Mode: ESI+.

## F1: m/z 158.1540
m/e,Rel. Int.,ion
57.0704,119,C4H9+
102.0914,436,C5H12NO+
117.9595,24,
131.0853,33,
158.1540,999,precursor
Call: Likely formula C9H19NO ([M+H]+, ion C9H20NO+). This scan alone may not settle the call. (p = 0.93). RT = 274 s

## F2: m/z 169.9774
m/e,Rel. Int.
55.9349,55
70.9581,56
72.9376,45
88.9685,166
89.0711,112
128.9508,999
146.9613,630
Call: Likely inorganic or metal-containing ion. (p = 0.80). RT = 278 s

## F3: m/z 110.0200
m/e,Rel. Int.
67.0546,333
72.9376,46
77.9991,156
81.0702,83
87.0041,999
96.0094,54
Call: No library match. No confident formula. RT = 281 s

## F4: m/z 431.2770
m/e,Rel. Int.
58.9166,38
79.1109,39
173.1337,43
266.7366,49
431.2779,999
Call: Ion formula C24H40NaO5+; adduct and structure open. This scan alone may not settle the call. RT = 284 s

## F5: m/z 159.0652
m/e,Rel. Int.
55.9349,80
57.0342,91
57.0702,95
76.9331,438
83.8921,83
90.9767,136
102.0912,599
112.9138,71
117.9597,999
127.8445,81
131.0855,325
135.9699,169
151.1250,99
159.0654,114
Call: Likely inorganic or metal-containing ion. This scan alone may not settle the call. (p = 0.78). RT = 285 s

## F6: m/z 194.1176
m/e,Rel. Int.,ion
57.0704,80,C4H9+
58.0656,185,C3H8N+
71.9521,262,
95.0855,51,C7H11+
109.1012,136,C8H13+
111.0804,55,C7H11O+
111.9682,133,
112.9781,85,
129.9789,56,
130.9888,91,
135.0441,647,C8H7O2+
139.0752,26,C8H11O2+
149.1325,56,
194.1175,999,precursor
Call: Likely formula C11H16NO2 ([M]+, ion C11H16NO2+). (p = 0.80). RT = 286 s.
Possible structures for C11H16NO2 [M]+ (probability): (4-carboxyphenyl)methyl-trimethylazanium, C[N+](C)(C)Cc1ccc(C(=O)O)cc1, p=0.46; something else, p=0.54

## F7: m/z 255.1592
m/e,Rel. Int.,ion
81.0701,62,C6H9+
95.0857,72,C7H11+
109.1011,179,C8H13+
131.0856,60,C10H11+
139.0753,90,C8H11O2+
147.1171,98,C11H15+
149.1336,59,
151.1481,103,C11H19+
159.1169,77,C12H15+
167.1434,72,C11H19O+
171.1175,65,C13H15+
185.1326,69,
195.1377,999,C12H19O2+
196.1410,62,
Call: Likely formula C14H22O4 ([M+H]+, ion C14H23O4+). This scan alone may not settle the call. (p = 0.85). RT = 286 s

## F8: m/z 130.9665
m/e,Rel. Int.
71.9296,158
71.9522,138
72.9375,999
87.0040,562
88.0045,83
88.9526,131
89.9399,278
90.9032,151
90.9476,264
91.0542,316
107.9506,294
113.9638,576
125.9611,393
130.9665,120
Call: Likely inorganic or metal-containing ion. (p = 0.80). RT = 287 s

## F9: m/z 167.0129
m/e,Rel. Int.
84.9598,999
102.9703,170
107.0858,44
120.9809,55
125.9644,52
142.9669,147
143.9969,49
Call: Likely inorganic or metal-containing ion. (p = 0.80). RT = 295 s

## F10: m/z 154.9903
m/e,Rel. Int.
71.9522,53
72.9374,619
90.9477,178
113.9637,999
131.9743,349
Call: Likely inorganic or metal-containing ion. (p = 0.80). RT = 296 s

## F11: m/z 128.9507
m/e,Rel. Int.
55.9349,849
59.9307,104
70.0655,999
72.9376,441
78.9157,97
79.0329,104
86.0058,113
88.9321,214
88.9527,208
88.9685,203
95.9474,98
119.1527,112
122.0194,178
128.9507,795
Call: Likely iron adduct ion: FeC2H3NO2+. This scan alone may not settle the call. (p = 0.95). RT = 297 s

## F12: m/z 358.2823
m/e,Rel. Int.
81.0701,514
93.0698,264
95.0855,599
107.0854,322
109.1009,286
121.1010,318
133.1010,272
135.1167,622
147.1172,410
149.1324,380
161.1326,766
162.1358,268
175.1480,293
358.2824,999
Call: [M+H-2H2O]+ of C24H40O4; a weak lead is ChenoDeoxyCholic acid, CC(CCC(=O)O)C1CCC2C3C(O)CC4CC(O)CCC4(C)C3CCC12C or something close to it. Likely class: Steroids and steroid derivatives. What was isolated is the M+1 isotope of that ion. (p = 0.62). RT = 298 s

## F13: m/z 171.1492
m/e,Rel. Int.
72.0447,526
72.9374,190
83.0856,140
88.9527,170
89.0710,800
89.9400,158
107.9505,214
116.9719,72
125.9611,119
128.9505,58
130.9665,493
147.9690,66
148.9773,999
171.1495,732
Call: Best ion formula, uncertain: C9H19N2O+. RT = 300 s

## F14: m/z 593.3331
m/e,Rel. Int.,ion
124.0760,119,C7H10NO+
136.1126,42,C9H14N+
180.1018,999,C10H14NO2+
303.1701,348,C17H23N2O3+
Call: [M+H]+ of C33H44N4O6; best candidate, uncertain: Urobilinogen, CCC1=C(C)C(Cc2[nH]c(Cc3[nH]c(CC4NC(=O)C(C)=C4CC)c(C)c3CCC(=O)O)c(CCC(=O)O)c2C)NC1=O. (p = 0.69). RT = 302 s.
Possible structures for C33H44N4O6 [M+H]+ (probability): Urobilinogen, CCC1=C(C)C(Cc2[nH]c(Cc3[nH]c(CC4NC(=O)C(C)=C4CC)c(C)c3CCC(=O)O)c(CCC(=O)O)c2C)NC1=O, p=0.69; CCC1=C(C)C(Cc2[nH]c(Cc3[nH]c(CC4NC(=O)C(CC)=C4C)c(C)c3CCC(=O)O)c(CCC(=O)O)c2C)NC1=O, p=0.06; something else, p=0.25

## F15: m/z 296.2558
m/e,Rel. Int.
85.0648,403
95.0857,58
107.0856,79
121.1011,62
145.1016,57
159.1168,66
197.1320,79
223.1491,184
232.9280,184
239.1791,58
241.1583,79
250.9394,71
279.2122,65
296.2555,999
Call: Likely inorganic or metal-containing ion. This scan alone may not settle the call. (p = 0.78). RT = 302 s

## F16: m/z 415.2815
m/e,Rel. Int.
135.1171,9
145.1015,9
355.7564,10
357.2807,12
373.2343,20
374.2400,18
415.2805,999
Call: Likely formula C24H40O4 ([M+Na]+, ion C24H40NaO4+). RT = 306 s

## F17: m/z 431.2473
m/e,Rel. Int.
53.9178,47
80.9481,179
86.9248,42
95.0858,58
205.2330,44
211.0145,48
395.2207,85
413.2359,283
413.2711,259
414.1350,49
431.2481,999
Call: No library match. No confident formula. Neutral losses: H2O to 413.2359. Fragments with one fitting formula: 95.0858 C7H11+. RT = 307 s

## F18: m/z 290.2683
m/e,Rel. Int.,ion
56.0499,59,C3H6N+
57.0703,38,C4H9+
58.0655,43,C3H8N+
74.0603,81,C3H8NO+
88.0758,91,C4H10NO+
95.0856,42,C7H11+
107.0854,31,C8H11+
109.1012,29,C8H13+
118.0863,41,C5H12NO2+
122.0811,86,C4H12NO3+
147.1170,28,C11H15+
242.2480,393,C15H32NO+
243.2508,36,
290.2687,999,precursor
Call: Likely formula C16H35NO3 ([M+H]+, ion C16H36NO3+). (p = 0.88). RT = 308 s.
Possible structures for C16H35NO3 [M+H]+ (probability): N,N-bis(2-hydroxyethyl)dodecan-1-amine oxide, CCCCCCCCCCCC[N+]([O-])(CCO)CCO, p=0.49; something else, p=0.51

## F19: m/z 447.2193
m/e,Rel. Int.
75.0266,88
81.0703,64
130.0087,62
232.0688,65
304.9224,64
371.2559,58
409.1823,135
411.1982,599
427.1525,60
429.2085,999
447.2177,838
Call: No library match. Formula candidates: C25H35O5S+ 0.22. Neutral losses: H2O to 429.2085, 2 H2O to 411.1982. Fragments with one fitting formula: 81.0703 C6H9+. RT = 308 s

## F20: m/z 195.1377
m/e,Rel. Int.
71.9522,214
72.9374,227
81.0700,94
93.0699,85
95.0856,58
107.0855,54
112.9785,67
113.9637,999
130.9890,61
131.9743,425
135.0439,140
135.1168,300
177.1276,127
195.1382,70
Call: Likely formula C12H18O2 ([M+H]+, ion C12H19O2+). Much of the strong signal is not assigned to this ion. RT = 309 s

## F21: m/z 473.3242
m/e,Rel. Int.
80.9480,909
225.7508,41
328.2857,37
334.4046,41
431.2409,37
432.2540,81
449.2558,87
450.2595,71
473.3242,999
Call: Best ion formula, uncertain: C29H45O5+. This scan alone may not settle the call. RT = 311 s

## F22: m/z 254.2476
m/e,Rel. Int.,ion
76.9558,32,
86.0601,43,C4H8NO+
100.0757,238,C5H10NO+
153.0564,40,
195.1386,43,
196.0051,33,
209.1180,48,
248.1487,36,
254.2479,999,precursor
Call: Ion formula C16H32NO+; adduct and structure open. This scan alone may not settle the call. (p = 0.90). RT = 312 s

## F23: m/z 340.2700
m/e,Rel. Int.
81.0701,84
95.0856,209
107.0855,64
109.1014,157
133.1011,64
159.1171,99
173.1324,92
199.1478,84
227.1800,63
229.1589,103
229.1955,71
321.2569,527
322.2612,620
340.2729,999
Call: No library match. No confident formula. Fragments with one fitting formula: 133.1011 C10H13+, 109.1014 C8H13+, 107.0855 C8H11+, 95.0856 C7H11+, 81.0701 C6H9+. RT = 320 s

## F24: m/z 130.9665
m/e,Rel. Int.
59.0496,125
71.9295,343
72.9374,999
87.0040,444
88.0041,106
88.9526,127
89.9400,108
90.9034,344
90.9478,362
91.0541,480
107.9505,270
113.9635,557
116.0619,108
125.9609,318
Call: Likely inorganic or metal-containing ion. (p = 0.80). RT = 321 s

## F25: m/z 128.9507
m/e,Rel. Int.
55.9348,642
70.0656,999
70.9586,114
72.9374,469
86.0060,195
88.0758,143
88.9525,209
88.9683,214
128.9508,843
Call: Likely iron adduct ion: FeC2H3NO2+. This scan alone may not settle the call. (p = 0.95). RT = 323 s

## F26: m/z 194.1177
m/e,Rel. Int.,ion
58.0656,210,C3H8N+
71.9521,252,
111.9684,114,
112.9786,86,
129.9789,58,
130.9891,79,
135.0441,590,C8H7O2+
135.1167,25,C10H15+
148.9769,62,
194.1176,999,precursor
Call: Likely formula C11H16NO2 ([M]+, ion C11H16NO2+). (p = 0.81). RT = 324 s.
Possible structures for C11H16NO2 [M]+ (probability): (4-carboxyphenyl)methyl-trimethylazanium, C[N+](C)(C)Cc1ccc(C(=O)O)cc1, p=0.48; (3-carboxyphenyl)methyl-trimethylazanium, C[N+](C)(C)Cc1cccc(C(=O)O)c1, p=0.03; something else, p=0.49

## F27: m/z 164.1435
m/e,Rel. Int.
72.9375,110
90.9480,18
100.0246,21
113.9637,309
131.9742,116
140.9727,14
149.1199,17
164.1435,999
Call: Likely inorganic or metal-containing ion. (p = 0.80). RT = 325 s

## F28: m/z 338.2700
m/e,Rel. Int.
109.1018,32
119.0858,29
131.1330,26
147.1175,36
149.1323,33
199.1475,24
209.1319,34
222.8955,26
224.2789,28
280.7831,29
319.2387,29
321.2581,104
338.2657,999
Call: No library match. No confident formula. Fragments with one fitting formula: 149.1323 C11H17+, 119.0858 C9H11+. RT = 326 s

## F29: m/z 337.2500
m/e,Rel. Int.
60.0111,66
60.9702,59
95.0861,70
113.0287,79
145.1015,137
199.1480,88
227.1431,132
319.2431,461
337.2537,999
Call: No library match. No confident formula. Fragments with one fitting formula: 145.1015 C11H13+, 95.0861 C7H11+. RT = 328 s

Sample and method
Organism or sample type: Rattus norvegicus
Mass spectrometer: Q Exactive
Sample: material: cecum; extract: 50% MeOH; method: C18 reverse phase, positive mode, Q Exactive; setting: site NY
Project: CMI - SEED - Cecum Metabolomics
